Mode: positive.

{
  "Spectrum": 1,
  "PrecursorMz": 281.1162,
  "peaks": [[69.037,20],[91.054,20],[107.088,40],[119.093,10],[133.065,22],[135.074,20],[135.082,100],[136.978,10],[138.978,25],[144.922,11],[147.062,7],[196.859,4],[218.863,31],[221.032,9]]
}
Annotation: By mass alone: 135.082 C9H11O+, 91.054 C7H7+. Often a marker: 91.054 (benzyl or tropylium); isomers are possible. RT 0.4 min.

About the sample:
Sample: method: positive ion mode; run type: pooled QC
Study: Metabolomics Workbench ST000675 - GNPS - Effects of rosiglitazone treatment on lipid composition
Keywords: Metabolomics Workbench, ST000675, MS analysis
